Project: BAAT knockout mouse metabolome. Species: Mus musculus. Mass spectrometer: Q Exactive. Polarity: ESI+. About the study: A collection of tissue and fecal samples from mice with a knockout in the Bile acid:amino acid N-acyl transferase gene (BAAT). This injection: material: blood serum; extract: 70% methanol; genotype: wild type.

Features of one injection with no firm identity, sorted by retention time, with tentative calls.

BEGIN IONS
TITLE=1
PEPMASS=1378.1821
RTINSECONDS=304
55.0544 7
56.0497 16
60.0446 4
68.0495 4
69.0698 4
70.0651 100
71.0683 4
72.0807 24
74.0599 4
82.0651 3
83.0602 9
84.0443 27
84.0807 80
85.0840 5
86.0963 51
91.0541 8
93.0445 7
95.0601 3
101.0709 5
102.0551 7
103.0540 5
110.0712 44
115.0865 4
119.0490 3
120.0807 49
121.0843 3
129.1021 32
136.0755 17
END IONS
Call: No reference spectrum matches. Formula: undetermined. Fragments with one fitting formula: 136.0755 C8H10NO+, 129.1021 C6H13N2O+, 120.0807 C8H10N+, 110.0712 C5H8N3+, 103.0540 C8H7+, 102.0551 C4H8NO2+, 93.0445 C5H5N2+, 91.0541 C7H7+, 86.0963 C5H12N+, 84.0807 C5H10N+, 84.0443 C4H6NO+, 83.0602 C4H7N2+, 72.0807 C4H10N+, 70.0651 C4H8N+, 56.0497 C3H6N+, 55.0544 C4H7+. Commonly read as 136.0755 (tyrosine immonium), 120.0807 (phenylalanine immonium), 110.0712 (histidine immonium), though other structures fit.

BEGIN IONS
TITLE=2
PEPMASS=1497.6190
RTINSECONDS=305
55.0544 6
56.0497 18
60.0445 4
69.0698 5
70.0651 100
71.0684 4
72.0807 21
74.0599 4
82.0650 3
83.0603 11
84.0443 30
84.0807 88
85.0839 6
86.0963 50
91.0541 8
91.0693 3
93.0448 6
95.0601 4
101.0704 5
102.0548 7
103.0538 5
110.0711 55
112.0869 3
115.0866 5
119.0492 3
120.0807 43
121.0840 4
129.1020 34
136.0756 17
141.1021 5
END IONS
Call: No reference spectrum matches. Formula: undetermined. Fragments with one fitting formula: 136.0756 C8H10NO+, 129.1020 C6H13N2O+, 120.0807 C8H10N+, 110.0711 C5H8N3+, 103.0538 C8H7+, 102.0548 C4H8NO2+, 101.0704 C4H9N2O+, 93.0448 C5H5N2+, 91.0541 C7H7+, 86.0963 C5H12N+, 84.0807 C5H10N+, 84.0443 C4H6NO+, 83.0603 C4H7N2+, 72.0807 C4H10N+, 70.0651 C4H8N+, 56.0497 C3H6N+, 55.0544 C4H7+. Commonly read as 136.0756 (tyrosine immonium), 120.0807 (phenylalanine immonium), 110.0711 (histidine immonium), though other structures fit.

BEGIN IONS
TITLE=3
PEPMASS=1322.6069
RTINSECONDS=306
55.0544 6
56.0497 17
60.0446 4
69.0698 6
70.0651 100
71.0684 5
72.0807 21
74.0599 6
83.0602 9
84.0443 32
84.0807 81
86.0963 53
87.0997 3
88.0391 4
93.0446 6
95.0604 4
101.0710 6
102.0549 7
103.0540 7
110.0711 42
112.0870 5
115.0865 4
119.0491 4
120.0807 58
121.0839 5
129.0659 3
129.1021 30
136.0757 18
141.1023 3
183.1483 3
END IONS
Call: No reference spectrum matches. Formula: undetermined. Fragments with one fitting formula: 136.0757 C8H10NO+, 129.1021 C6H13N2O+, 120.0807 C8H10N+, 110.0711 C5H8N3+, 103.0540 C8H7+, 102.0549 C4H8NO2+, 101.0710 C4H9N2O+, 93.0446 C5H5N2+, 86.0963 C5H12N+, 84.0807 C5H10N+, 84.0443 C4H6NO+, 83.0602 C4H7N2+, 74.0599 C3H8NO+, 72.0807 C4H10N+, 70.0651 C4H8N+, 69.0698 C5H9+, 56.0497 C3H6N+, 55.0544 C4H7+. Commonly read as 136.0757 (tyrosine immonium), 120.0807 (phenylalanine immonium), 110.0711 (histidine immonium), though other structures fit.

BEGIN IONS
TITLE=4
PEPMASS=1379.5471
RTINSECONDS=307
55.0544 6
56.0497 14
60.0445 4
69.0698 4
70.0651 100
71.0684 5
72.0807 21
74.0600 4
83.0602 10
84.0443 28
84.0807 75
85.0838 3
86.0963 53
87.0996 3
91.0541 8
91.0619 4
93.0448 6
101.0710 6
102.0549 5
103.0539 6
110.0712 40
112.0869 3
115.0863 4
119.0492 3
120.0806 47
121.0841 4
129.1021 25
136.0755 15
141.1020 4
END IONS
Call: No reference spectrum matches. Formula: undetermined. Fragments with one fitting formula: 136.0755 C8H10NO+, 129.1021 C6H13N2O+, 120.0806 C8H10N+, 110.0712 C5H8N3+, 103.0539 C8H7+, 102.0549 C4H8NO2+, 101.0710 C4H9N2O+, 93.0448 C5H5N2+, 91.0541 C7H7+, 86.0963 C5H12N+, 84.0807 C5H10N+, 84.0443 C4H6NO+, 83.0602 C4H7N2+, 72.0807 C4H10N+, 70.0651 C4H8N+, 56.0497 C3H6N+, 55.0544 C4H7+. Commonly read as 120.0806 (phenylalanine immonium), 110.0712 (histidine immonium), 86.0963 (leucine or isoleucine immonium), though other structures fit.

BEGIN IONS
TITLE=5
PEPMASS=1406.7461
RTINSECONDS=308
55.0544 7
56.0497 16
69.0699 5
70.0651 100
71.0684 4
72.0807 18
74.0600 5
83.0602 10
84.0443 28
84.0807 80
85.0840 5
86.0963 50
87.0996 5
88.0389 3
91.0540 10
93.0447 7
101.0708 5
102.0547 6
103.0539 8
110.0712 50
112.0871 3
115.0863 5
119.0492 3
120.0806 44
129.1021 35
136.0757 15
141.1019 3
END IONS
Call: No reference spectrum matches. Formula: undetermined. Fragments with one fitting formula: 136.0757 C8H10NO+, 129.1021 C6H13N2O+, 120.0806 C8H10N+, 110.0712 C5H8N3+, 103.0539 C8H7+, 102.0547 C4H8NO2+, 101.0708 C4H9N2O+, 93.0447 C5H5N2+, 91.0540 C7H7+, 86.0963 C5H12N+, 84.0807 C5H10N+, 84.0443 C4H6NO+, 83.0602 C4H7N2+, 74.0600 C3H8NO+, 72.0807 C4H10N+, 70.0651 C4H8N+, 56.0497 C3H6N+, 55.0544 C4H7+. Commonly read as 136.0757 (tyrosine immonium), 120.0806 (phenylalanine immonium), 110.0712 (histidine immonium), though other structures fit.

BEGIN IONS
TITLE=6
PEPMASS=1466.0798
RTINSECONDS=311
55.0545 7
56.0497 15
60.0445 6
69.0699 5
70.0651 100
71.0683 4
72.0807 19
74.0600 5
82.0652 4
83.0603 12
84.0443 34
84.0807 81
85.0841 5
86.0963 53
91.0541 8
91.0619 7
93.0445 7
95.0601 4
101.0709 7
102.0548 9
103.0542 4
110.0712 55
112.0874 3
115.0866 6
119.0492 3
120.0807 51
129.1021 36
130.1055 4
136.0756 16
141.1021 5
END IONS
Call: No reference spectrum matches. Formula: undetermined. Fragments with one fitting formula: 136.0756 C8H10NO+, 129.1021 C6H13N2O+, 120.0807 C8H10N+, 115.0866 C5H11N2O+, 110.0712 C5H8N3+, 102.0548 C4H8NO2+, 101.0709 C4H9N2O+, 93.0445 C5H5N2+, 91.0541 C7H7+, 86.0963 C5H12N+, 84.0807 C5H10N+, 84.0443 C4H6NO+, 83.0603 C4H7N2+, 72.0807 C4H10N+, 70.0651 C4H8N+, 69.0699 C5H9+, 60.0445 C2H6NO+, 56.0497 C3H6N+, 55.0545 C4H7+. Commonly read as 136.0756 (tyrosine immonium), 120.0807 (phenylalanine immonium), 110.0712 (histidine immonium), though other structures fit.

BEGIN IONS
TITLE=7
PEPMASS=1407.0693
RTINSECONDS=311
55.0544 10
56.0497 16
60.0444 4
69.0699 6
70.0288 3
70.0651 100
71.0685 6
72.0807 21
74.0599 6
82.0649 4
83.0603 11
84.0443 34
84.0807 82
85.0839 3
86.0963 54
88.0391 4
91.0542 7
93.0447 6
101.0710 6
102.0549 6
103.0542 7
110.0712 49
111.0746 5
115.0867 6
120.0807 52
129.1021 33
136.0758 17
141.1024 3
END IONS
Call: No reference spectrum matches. Formula: undetermined. Fragments with one fitting formula: 136.0758 C8H10NO+, 129.1021 C6H13N2O+, 120.0807 C8H10N+, 115.0867 C5H11N2O+, 110.0712 C5H8N3+, 103.0542 C8H7+, 102.0549 C4H8NO2+, 101.0710 C4H9N2O+, 93.0447 C5H5N2+, 91.0542 C7H7+, 86.0963 C5H12N+, 84.0807 C5H10N+, 84.0443 C4H6NO+, 83.0603 C4H7N2+, 74.0599 C3H8NO+, 72.0807 C4H10N+, 70.0651 C4H8N+, 69.0699 C5H9+, 56.0497 C3H6N+, 55.0544 C4H7+. Commonly read as 136.0758 (tyrosine immonium), 120.0807 (phenylalanine immonium), 110.0712 (histidine immonium), though other structures fit.

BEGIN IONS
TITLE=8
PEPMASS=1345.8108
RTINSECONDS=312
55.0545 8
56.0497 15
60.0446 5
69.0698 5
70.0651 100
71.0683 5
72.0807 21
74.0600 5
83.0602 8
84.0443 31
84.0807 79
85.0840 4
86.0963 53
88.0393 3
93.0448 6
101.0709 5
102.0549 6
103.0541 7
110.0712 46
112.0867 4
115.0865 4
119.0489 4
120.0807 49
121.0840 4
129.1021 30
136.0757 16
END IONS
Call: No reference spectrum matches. Formula: undetermined. Fragments with one fitting formula: 136.0757 C8H10NO+, 129.1021 C6H13N2O+, 120.0807 C8H10N+, 110.0712 C5H8N3+, 103.0541 C8H7+, 102.0549 C4H8NO2+, 101.0709 C4H9N2O+, 93.0448 C5H5N2+, 86.0963 C5H12N+, 84.0807 C5H10N+, 84.0443 C4H6NO+, 83.0602 C4H7N2+, 72.0807 C4H10N+, 70.0651 C4H8N+, 60.0446 C2H6NO+, 56.0497 C3H6N+, 55.0545 C4H7+. Commonly read as 136.0757 (tyrosine immonium), 120.0807 (phenylalanine immonium), 110.0712 (histidine immonium), though other structures fit.

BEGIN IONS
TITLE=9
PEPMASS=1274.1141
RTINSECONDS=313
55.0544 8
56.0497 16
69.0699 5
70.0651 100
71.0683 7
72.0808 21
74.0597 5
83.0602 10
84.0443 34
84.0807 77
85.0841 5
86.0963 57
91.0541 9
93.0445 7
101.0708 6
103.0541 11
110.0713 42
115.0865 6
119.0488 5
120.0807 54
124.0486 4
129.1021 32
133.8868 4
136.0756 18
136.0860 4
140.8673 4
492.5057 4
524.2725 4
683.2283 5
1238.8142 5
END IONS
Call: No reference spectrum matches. Formula: undetermined. Fragments with one fitting formula: 136.0756 C8H10NO+, 129.1021 C6H13N2O+, 120.0807 C8H10N+, 115.0865 C5H11N2O+, 110.0713 C5H8N3+, 103.0541 C8H7+, 101.0708 C4H9N2O+, 93.0445 C5H5N2+, 91.0541 C7H7+, 86.0963 C5H12N+, 84.0807 C5H10N+, 84.0443 C4H6NO+, 83.0602 C4H7N2+, 72.0808 C4H10N+, 70.0651 C4H8N+, 69.0699 C5H9+, 56.0497 C3H6N+, 55.0544 C4H7+. Commonly read as 136.0756 (tyrosine immonium), 120.0807 (phenylalanine immonium), 110.0713 (histidine immonium), though other structures fit.

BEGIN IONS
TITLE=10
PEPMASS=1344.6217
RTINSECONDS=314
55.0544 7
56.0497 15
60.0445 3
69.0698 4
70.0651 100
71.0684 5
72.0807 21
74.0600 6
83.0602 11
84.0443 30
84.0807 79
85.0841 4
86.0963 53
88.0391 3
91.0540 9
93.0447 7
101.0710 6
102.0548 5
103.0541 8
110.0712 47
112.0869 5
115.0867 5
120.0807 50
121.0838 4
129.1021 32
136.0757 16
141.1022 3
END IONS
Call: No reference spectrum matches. Formula: undetermined. Fragments with one fitting formula: 136.0757 C8H10NO+, 129.1021 C6H13N2O+, 120.0807 C8H10N+, 110.0712 C5H8N3+, 103.0541 C8H7+, 102.0548 C4H8NO2+, 101.0710 C4H9N2O+, 93.0447 C5H5N2+, 91.0540 C7H7+, 86.0963 C5H12N+, 84.0807 C5H10N+, 84.0443 C4H6NO+, 83.0602 C4H7N2+, 74.0600 C3H8NO+, 72.0807 C4H10N+, 70.0651 C4H8N+, 56.0497 C3H6N+, 55.0544 C4H7+. Commonly read as 136.0757 (tyrosine immonium), 120.0807 (phenylalanine immonium), 110.0712 (histidine immonium), though other structures fit.

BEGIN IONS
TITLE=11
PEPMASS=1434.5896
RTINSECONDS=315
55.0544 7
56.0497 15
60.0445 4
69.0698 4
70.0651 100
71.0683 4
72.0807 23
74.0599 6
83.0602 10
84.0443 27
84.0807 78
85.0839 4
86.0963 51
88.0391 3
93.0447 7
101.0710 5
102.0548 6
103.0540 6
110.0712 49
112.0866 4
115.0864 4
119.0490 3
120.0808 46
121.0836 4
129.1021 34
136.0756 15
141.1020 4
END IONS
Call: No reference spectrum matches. Formula: undetermined. Fragments with one fitting formula: 136.0756 C8H10NO+, 129.1021 C6H13N2O+, 120.0808 C8H10N+, 110.0712 C5H8N3+, 103.0540 C8H7+, 102.0548 C4H8NO2+, 93.0447 C5H5N2+, 86.0963 C5H12N+, 84.0807 C5H10N+, 84.0443 C4H6NO+, 83.0602 C4H7N2+, 74.0599 C3H8NO+, 72.0807 C4H10N+, 70.0651 C4H8N+, 56.0497 C3H6N+, 55.0544 C4H7+. Commonly read as 136.0756 (tyrosine immonium), 120.0808 (phenylalanine immonium), 110.0712 (histidine immonium), though other structures fit.

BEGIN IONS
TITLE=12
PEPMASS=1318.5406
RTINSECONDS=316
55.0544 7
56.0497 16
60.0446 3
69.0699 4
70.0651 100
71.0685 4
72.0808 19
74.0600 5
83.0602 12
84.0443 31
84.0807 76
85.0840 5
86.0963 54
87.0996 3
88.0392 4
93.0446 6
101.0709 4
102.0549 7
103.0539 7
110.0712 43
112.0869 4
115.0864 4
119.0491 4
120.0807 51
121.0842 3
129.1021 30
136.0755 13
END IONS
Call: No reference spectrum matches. Formula: undetermined. Fragments with one fitting formula: 136.0755 C8H10NO+, 129.1021 C6H13N2O+, 120.0807 C8H10N+, 110.0712 C5H8N3+, 103.0539 C8H7+, 102.0549 C4H8NO2+, 93.0446 C5H5N2+, 86.0963 C5H12N+, 84.0807 C5H10N+, 84.0443 C4H6NO+, 83.0602 C4H7N2+, 74.0600 C3H8NO+, 72.0808 C4H10N+, 70.0651 C4H8N+, 56.0497 C3H6N+, 55.0544 C4H7+. Commonly read as 120.0807 (phenylalanine immonium), 110.0712 (histidine immonium), 86.0963 (leucine or isoleucine immonium), though other structures fit.

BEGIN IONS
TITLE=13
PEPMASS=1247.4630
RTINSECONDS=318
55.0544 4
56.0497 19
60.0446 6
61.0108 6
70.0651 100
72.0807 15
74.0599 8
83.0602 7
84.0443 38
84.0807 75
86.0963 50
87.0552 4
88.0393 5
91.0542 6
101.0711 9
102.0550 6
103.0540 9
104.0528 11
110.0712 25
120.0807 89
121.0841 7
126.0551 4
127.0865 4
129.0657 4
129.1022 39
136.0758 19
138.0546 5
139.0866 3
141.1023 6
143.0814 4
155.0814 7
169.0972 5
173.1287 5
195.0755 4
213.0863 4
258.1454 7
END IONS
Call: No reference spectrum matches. Formula: undetermined. Fragments with one fitting formula: 155.0814 C7H11N2O2+, 141.1023 C7H13N2O+, 138.0546 C7H8NO2+, 136.0758 C8H10NO+, 129.1022 C6H13N2O+, 120.0807 C8H10N+, 110.0712 C5H8N3+, 103.0540 C8H7+, 102.0550 C4H8NO2+, 101.0711 C4H9N2O+, 91.0542 C7H7+, 86.0963 C5H12N+, 84.0807 C5H10N+, 84.0443 C4H6NO+, 83.0602 C4H7N2+, 74.0599 C3H8NO+, 72.0807 C4H10N+, 70.0651 C4H8N+, 60.0446 C2H6NO+, 56.0497 C3H6N+. Commonly read as 136.0758 (tyrosine immonium), 120.0807 (phenylalanine immonium), 110.0712 (histidine immonium), though other structures fit.

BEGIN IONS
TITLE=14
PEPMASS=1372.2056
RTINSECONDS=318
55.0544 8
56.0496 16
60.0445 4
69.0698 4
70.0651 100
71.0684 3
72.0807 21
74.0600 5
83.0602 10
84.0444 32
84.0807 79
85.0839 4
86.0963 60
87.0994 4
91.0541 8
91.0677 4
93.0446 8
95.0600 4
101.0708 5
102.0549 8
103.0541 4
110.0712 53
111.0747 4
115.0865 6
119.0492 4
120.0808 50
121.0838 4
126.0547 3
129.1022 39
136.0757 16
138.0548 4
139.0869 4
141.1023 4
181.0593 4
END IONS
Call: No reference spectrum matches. Formula: undetermined. Fragments with one fitting formula: 136.0757 C8H10NO+, 129.1022 C6H13N2O+, 120.0808 C8H10N+, 115.0865 C5H11N2O+, 110.0712 C5H8N3+, 102.0549 C4H8NO2+, 101.0708 C4H9N2O+, 93.0446 C5H5N2+, 91.0541 C7H7+, 86.0963 C5H12N+, 84.0807 C5H10N+, 84.0444 C4H6NO+, 83.0602 C4H7N2+, 72.0807 C4H10N+, 70.0651 C4H8N+, 56.0496 C3H6N+, 55.0544 C4H7+. Commonly read as 136.0757 (tyrosine immonium), 120.0808 (phenylalanine immonium), 110.0712 (histidine immonium), though other structures fit.

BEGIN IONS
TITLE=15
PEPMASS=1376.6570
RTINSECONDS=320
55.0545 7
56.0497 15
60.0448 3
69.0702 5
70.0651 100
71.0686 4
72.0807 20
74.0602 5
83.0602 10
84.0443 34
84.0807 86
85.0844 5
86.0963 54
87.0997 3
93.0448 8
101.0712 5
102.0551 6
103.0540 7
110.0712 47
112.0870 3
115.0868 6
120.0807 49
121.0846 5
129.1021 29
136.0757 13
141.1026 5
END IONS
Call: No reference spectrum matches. Formula: undetermined. Fragments with one fitting formula: 136.0757 C8H10NO+, 129.1021 C6H13N2O+, 120.0807 C8H10N+, 115.0868 C5H11N2O+, 110.0712 C5H8N3+, 103.0540 C8H7+, 102.0551 C4H8NO2+, 101.0712 C4H9N2O+, 93.0448 C5H5N2+, 86.0963 C5H12N+, 84.0807 C5H10N+, 84.0443 C4H6NO+, 83.0602 C4H7N2+, 72.0807 C4H10N+, 70.0651 C4H8N+, 56.0497 C3H6N+, 55.0545 C4H7+. Commonly read as 120.0807 (phenylalanine immonium), 110.0712 (histidine immonium), 86.0963 (leucine or isoleucine immonium), though other structures fit.

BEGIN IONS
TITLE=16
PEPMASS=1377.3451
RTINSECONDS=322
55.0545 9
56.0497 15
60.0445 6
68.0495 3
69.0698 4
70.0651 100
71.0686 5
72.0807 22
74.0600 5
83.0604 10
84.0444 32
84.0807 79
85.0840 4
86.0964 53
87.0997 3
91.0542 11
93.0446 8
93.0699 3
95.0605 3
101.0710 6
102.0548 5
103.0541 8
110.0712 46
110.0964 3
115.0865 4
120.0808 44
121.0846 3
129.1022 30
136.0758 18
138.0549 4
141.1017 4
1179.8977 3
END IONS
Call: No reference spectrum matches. Formula: undetermined. Fragments with one fitting formula: 136.0758 C8H10NO+, 129.1022 C6H13N2O+, 120.0808 C8H10N+, 110.0712 C5H8N3+, 103.0541 C8H7+, 102.0548 C4H8NO2+, 101.0710 C4H9N2O+, 93.0446 C5H5N2+, 91.0542 C7H7+, 86.0964 C5H12N+, 84.0807 C5H10N+, 84.0444 C4H6NO+, 83.0604 C4H7N2+, 74.0600 C3H8NO+, 72.0807 C4H10N+, 70.0651 C4H8N+, 60.0445 C2H6NO+, 56.0497 C3H6N+, 55.0545 C4H7+. Commonly read as 136.0758 (tyrosine immonium), 120.0808 (phenylalanine immonium), 110.0712 (histidine immonium), though other structures fit.
